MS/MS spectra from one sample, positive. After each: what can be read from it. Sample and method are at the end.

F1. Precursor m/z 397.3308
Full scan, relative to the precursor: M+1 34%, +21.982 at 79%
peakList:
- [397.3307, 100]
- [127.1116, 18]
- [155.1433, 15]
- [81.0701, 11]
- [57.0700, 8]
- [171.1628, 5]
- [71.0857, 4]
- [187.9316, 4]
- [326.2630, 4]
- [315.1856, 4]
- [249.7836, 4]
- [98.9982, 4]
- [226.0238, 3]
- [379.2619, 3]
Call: Tentative composition C24H45O4+. Elutes at 27.1 min. Energy setting: 23.

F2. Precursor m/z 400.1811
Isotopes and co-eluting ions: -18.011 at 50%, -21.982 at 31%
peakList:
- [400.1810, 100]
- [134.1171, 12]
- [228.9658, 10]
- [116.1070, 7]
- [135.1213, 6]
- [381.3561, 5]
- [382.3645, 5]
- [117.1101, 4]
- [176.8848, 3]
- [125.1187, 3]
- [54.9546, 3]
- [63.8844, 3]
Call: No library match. No confident formula. Elutes at 27.0 min. Energy setting: 23.

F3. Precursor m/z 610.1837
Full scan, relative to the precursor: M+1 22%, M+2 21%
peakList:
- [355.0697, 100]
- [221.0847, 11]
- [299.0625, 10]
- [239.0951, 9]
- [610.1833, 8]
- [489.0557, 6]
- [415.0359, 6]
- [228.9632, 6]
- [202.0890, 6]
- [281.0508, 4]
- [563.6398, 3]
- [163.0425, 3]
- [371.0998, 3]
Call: Likely siloxane background ion. Elutes at 27.1 min. Energy setting: 23.

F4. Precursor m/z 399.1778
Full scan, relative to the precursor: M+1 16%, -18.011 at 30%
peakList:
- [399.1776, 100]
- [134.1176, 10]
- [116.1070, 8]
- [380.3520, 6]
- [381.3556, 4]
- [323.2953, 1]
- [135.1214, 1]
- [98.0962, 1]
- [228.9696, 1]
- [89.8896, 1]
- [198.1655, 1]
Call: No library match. No confident formula. Elutes at 27.0 min. Energy setting: 23.

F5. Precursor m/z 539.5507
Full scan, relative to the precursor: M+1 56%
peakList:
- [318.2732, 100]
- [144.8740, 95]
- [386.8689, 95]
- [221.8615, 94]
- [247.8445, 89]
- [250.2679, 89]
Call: Likely inorganic or metal-containing ion. Elutes at 27.0 min. Energy setting: 23.

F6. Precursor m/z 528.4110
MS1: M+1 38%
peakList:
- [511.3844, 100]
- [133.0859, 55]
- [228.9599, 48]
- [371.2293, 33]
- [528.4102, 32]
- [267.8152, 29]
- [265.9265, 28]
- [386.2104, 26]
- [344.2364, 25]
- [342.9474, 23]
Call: Ion formula C26H58NO9+; adduct and structure open. A better scan would help confirm this. Elutes at 27.1 min. Energy setting: 23.

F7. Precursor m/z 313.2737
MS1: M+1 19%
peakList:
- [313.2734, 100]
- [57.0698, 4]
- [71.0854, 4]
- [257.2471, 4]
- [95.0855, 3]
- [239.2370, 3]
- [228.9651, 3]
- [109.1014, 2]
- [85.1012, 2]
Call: Fragment formulas: 257.2471 C16H33O2+, 71.0854 C5H11+, 57.0698 C4H9+. Tentatively the lipid MG 16:0 (C19H38O4, [M+H-H2O]+). Elutes at 27.1 min. Energy setting: 23.

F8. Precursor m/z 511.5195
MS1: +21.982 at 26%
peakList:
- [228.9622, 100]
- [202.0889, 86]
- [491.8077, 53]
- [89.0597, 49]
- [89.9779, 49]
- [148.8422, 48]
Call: Likely inorganic or metal-containing ion. Elutes at 27.1 min. Energy setting: 23.

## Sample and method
Sample origin: Homo sapiens
MS platform: Thermo Orbitrap Exploris 240
Material: cultured fibroblast cells
Strain: HFF-hTERT fibroblasts
Time: 24 hours post infection
Treatment: HCMV infection (TB40/E-GFP)
Run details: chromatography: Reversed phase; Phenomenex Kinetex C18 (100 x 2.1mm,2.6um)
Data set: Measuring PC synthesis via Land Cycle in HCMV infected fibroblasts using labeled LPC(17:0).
